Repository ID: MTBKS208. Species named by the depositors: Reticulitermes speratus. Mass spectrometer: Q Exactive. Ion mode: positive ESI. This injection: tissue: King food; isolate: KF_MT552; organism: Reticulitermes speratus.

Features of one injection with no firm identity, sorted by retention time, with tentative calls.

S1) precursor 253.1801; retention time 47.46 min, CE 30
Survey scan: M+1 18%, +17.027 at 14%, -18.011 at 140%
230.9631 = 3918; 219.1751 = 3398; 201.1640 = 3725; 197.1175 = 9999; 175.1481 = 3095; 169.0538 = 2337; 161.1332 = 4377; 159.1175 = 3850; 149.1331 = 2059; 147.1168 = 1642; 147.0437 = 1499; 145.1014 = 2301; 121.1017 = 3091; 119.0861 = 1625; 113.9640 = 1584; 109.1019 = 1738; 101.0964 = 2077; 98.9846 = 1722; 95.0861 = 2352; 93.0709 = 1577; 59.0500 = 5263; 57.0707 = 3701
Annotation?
C15H25O3+; most likely C15H24O3 as [M+H]+. No structure assigned. (p = 0.88).
Peak formulas, by exact mass: 197.1175: C11H17O3+; 175.1481: C13H19+; 161.1332: C12H17+; 159.1175: C12H15+; 149.1331: C11H17+; 147.1168: C11H15+; 121.1017: C9H13+; 119.0861: C9H11+; 109.1019: C8H13+; 101.0964: C6H13O+; 95.0861: C7H11+; 93.0709: C7H9+; 59.0500: C3H7O+; 57.0707: C4H9+

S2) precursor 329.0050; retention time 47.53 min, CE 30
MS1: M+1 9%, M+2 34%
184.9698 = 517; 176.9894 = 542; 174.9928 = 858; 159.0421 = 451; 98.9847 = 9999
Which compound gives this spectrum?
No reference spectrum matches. Ranked ion formulas (unconfirmed): C6H11N4O8P2+ 0.64; C7H11ClN4O7P+ 0.12. If right, neutral C6H10N4O8P2, [M+H]+. If C6H11N4O8P2+: fragment formulas: 174.9928 C2H9O5P2+, 98.9847 H4O4P+.

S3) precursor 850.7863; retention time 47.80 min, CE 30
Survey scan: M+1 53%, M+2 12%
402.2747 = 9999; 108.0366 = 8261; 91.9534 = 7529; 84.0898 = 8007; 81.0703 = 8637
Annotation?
Tentative composition C53H104NO6+. Much of the strong signal is not assigned to this ion.

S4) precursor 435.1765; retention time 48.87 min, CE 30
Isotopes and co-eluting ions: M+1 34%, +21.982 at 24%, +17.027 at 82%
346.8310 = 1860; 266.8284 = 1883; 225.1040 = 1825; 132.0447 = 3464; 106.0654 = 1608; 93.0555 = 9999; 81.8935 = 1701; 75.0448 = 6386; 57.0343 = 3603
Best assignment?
Tentative composition C21H27N2O8+. (p = 0.63).
Peak formulas, by exact mass: 132.0447: C8H6NO+; 106.0654: C7H8N+; 93.0555: C3H9O3+; 75.0448: C3H7O2+; 57.0343: C3H5O+
Chance of each structure for C21H26N2O8 [M+H]+: O=C(Nc1ccc(Cc2ccc(NC(=O)OCC(O)CO)cc2)cc1)OCC(O)CO (in silico) (18%); none of these (82%)

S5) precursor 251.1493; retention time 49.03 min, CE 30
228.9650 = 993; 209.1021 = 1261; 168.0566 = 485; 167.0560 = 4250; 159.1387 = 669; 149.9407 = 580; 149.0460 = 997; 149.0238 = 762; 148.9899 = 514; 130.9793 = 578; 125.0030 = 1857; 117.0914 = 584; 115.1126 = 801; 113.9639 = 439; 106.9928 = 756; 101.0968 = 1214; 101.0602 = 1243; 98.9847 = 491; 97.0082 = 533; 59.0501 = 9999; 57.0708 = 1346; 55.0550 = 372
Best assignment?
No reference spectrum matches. No confident formula. The spectrum may be mixed.

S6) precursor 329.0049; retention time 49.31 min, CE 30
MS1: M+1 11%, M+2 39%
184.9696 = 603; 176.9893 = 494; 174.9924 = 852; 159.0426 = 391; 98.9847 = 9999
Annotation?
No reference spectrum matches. Ranked ion formulas (unconfirmed): C6H11N4O8P2+ 0.29; C7H11ClN4O7P+ 0.09.

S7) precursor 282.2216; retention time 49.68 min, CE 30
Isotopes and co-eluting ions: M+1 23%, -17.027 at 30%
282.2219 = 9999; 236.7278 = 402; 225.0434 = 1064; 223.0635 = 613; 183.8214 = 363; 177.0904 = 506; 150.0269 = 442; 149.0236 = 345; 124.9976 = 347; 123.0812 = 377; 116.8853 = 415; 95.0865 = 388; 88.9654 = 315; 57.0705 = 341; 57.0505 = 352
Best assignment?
Likely siloxane background ion. This scan alone may not settle the call. (p = 0.93)

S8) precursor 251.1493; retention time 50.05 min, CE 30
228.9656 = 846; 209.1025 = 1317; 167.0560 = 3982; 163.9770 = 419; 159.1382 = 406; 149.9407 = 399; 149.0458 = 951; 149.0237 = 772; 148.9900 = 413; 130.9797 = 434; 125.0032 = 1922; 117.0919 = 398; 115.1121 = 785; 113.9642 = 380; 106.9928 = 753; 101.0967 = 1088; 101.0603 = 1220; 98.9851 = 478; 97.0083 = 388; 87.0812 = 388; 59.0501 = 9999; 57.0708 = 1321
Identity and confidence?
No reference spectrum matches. No confident formula. The spectrum may be mixed.

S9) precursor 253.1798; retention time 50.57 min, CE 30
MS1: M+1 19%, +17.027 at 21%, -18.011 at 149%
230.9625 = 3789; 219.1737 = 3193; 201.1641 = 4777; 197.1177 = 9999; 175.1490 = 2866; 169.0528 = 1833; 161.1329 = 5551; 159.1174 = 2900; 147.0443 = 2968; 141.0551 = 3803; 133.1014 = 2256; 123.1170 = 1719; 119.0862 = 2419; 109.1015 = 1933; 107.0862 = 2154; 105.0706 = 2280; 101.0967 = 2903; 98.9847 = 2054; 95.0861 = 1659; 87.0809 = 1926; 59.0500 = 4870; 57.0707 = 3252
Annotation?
C15H25O3+; most likely C15H24O3 as [M+H]+. No structure assigned. (p = 0.89).
Peak formulas, by exact mass: 197.1177: C11H17O3+; 175.1490: C13H19+; 161.1329: C12H17+; 159.1174: C12H15+; 141.0551: C7H9O3+; 133.1014: C10H13+; 123.1170: C9H15+; 119.0862: C9H11+; 109.1015: C8H13+; 107.0862: C8H11+; 105.0706: C8H9+; 101.0967: C6H13O+; 95.0861: C7H11+; 87.0809: C5H11O+; 59.0500: C3H7O+; 57.0707: C4H9+

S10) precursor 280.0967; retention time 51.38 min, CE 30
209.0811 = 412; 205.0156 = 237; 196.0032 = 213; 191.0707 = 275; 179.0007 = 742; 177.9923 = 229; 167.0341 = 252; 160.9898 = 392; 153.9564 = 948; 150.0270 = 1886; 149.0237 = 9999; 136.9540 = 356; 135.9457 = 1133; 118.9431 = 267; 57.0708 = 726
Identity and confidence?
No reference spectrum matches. Ranked ion formulas (unconfirmed): C17H14NO3+ 0.54. If right, neutral C17H13NO3, [M+H]+. The spectrum may be mixed.

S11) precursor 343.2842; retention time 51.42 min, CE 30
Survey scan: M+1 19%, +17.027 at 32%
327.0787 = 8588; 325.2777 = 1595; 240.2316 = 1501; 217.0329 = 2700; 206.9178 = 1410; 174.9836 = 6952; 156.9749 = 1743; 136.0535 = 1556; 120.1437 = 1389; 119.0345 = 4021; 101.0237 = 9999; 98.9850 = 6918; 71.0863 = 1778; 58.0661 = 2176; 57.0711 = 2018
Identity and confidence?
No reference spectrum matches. No confident formula.

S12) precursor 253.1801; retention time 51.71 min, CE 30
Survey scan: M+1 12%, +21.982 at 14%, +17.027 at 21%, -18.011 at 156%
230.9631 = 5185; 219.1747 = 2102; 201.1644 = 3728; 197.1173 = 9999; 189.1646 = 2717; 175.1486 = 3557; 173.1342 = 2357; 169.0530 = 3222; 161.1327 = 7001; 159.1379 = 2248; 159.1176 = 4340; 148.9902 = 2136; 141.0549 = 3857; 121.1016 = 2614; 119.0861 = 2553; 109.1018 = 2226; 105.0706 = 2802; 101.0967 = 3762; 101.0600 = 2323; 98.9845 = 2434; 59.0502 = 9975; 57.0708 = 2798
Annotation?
C15H25O3+; most likely C15H24O3 as [M+H]+. No structure assigned. (p = 0.89).
Peak formulas, by exact mass: 197.1173: C11H17O3+; 189.1646: C14H21+; 175.1486: C13H19+; 161.1327: C12H17+; 159.1379: C9H19O2+; 159.1176: C12H15+; 141.0549: C7H9O3+; 121.1016: C9H13+; 119.0861: C9H11+; 109.1018: C8H13+; 105.0706: C8H9+; 101.0967: C6H13O+; 101.0600: C5H9O2+; 59.0502: C3H7O+; 57.0708: C4H9+

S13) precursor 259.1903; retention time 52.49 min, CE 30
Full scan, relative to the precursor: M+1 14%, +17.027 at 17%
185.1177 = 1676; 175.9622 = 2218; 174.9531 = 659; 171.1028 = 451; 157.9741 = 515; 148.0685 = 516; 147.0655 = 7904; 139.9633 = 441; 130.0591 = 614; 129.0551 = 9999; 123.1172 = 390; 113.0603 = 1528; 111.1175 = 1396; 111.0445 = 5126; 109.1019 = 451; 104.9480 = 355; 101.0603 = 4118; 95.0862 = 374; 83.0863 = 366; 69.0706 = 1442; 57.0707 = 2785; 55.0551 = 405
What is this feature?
C14H27O4+; most likely C14H26O4 as [M+H]+. No structure assigned. Likely class: Fatty Acyls. (p = 0.95).
Peak formulas, by exact mass: 185.1177: C10H17O3+; 171.1028: C9H15O3+; 147.0655: C6H11O4+; 129.0551: C6H9O3+; 113.0603: C6H9O2+; 111.1175: C8H15+; 111.0445: C6H7O2+; 109.1019: C8H13+; 101.0603: C5H9O2+; 69.0706: C5H9+; 57.0707: C4H9+; 55.0551: C4H7+
Chance of each structure for C14H26O4 [M+H]+: dibutyladipate, CCCCOC(=O)CCCCC(=O)OCCCC (30%); Diisobutyl adipate, CC(C)COC(=O)CCCCC(=O)OCC(C)C (19%); none of these (51%)

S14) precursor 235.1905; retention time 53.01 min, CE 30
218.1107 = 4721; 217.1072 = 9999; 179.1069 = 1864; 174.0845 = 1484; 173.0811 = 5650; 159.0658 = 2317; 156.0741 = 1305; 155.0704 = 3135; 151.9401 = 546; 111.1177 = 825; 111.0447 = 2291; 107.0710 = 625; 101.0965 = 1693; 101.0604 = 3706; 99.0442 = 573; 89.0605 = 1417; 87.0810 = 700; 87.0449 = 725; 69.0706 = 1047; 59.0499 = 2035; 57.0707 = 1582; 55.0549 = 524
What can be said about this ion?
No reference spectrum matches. No confident formula. The spectrum may be mixed.

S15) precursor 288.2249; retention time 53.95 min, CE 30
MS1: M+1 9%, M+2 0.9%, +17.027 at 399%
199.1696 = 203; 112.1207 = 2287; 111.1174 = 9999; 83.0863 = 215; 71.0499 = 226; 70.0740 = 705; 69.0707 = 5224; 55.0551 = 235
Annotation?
Likely 2,2,4-Trimethyl-1,3-pentadienol diisobutyrate, CC(C)C(=O)OCC(C)(C)C(OC(=O)C(C)C)C(C)C (C16H30O4, [M+H]+). Likely class: Carboxylic acids and derivatives. The selected precursor is its M+1 isotope peak. (p = 0.87)

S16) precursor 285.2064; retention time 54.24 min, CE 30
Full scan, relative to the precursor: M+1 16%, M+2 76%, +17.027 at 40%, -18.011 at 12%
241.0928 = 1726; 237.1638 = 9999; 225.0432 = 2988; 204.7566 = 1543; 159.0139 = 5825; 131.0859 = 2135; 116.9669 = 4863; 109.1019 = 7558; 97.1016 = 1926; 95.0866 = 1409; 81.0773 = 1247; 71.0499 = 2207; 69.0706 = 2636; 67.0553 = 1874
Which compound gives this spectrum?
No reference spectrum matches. No confident formula.

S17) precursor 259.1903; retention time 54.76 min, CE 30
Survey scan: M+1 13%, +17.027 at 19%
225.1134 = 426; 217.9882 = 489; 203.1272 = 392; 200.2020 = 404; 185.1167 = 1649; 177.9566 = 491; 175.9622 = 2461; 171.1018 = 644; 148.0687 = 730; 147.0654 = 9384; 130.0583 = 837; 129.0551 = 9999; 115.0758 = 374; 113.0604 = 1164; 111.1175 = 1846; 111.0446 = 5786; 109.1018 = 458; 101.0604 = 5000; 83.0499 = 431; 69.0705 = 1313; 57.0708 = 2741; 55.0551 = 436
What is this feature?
C14H27O4+; most likely C14H26O4 as [M+H]+. No structure assigned. Likely class: Fatty Acyls. (p = 0.95).
Peak formulas, by exact mass: 171.1018: C9H15O3+; 147.0654: C6H11O4+; 129.0551: C6H9O3+; 113.0604: C6H9O2+; 111.1175: C8H15+; 111.0446: C6H7O2+; 109.1018: C8H13+; 101.0604: C5H9O2+; 83.0499: C5H7O+; 69.0705: C5H9+; 57.0708: C4H9+; 55.0551: C4H7+
Chance of each structure for C14H26O4 [M+H]+: dibutyladipate, CCCCOC(=O)CCCCC(=O)OCCCC (30%); Diisobutyl adipate, CC(C)COC(=O)CCCCC(=O)OCC(C)C (6%); none of these (64%)

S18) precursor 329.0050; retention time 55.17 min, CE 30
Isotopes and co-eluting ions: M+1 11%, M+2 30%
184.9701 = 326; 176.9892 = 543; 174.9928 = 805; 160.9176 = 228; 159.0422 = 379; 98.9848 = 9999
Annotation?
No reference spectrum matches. Ranked ion formulas (unconfirmed): C7H11ClN4O7P+ 0.09.

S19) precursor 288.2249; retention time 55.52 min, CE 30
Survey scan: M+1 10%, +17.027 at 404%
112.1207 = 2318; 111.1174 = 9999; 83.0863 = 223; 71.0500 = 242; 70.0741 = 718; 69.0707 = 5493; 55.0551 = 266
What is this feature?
Likely 2,2,4-Trimethyl-1,3-pentadienol diisobutyrate, CC(C)C(=O)OCC(C)(C)C(OC(=O)C(C)C)C(C)C (C16H30O4, [M+H]+). Likely class: Carboxylic acids and derivatives. The selected precursor is its M+1 isotope peak. (p = 0.87)

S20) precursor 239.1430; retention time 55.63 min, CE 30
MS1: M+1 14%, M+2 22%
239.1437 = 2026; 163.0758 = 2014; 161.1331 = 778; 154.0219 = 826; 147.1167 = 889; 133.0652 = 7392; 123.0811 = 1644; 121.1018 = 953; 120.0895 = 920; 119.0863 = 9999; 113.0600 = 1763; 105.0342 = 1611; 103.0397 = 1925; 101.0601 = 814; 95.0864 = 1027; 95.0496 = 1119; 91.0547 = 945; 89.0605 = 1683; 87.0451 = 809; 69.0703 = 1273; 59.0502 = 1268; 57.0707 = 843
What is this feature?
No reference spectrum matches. Ranked ion formulas (unconfirmed): C17H19O+ 0.83. If C17H19O+: fragment formulas: 147.1167 C11H15+, 133.0652 C9H9O+, 123.0811 C8H11O+, 121.1018 C9H13+, 119.0863 C9H11+, 105.0342 C7H5O+, 95.0864 C7H11+, 95.0496 C6H7O+, 91.0547 C7H7+, 69.0703 C5H9+, 59.0502 C3H7O+, 57.0707 C4H9+.

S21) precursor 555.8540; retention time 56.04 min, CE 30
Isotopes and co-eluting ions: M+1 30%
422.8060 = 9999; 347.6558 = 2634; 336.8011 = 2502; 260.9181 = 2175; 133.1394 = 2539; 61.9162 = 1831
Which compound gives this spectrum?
Likely inorganic or metal-containing ion. (p = 0.65)

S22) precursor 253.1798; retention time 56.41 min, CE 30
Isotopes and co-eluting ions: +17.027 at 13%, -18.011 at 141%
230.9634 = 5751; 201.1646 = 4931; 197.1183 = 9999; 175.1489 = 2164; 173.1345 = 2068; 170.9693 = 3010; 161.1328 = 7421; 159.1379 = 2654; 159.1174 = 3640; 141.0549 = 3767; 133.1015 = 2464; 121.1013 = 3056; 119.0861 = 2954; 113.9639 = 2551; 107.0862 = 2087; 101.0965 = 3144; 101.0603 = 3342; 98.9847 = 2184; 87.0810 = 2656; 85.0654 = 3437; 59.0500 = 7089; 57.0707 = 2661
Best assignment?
C15H25O3+; most likely C15H24O3 as [M+H]+. No structure assigned. (p = 0.88).
Peak formulas, by exact mass: 197.1183: C11H17O3+; 175.1489: C13H19+; 161.1328: C12H17+; 159.1379: C9H19O2+; 159.1174: C12H15+; 141.0549: C7H9O3+; 133.1015: C10H13+; 121.1013: C9H13+; 119.0861: C9H11+; 107.0862: C8H11+; 101.0965: C6H13O+; 101.0603: C5H9O2+; 87.0810: C5H11O+; 85.0654: C5H9O+; 59.0500: C3H7O+; 57.0707: C4H9+
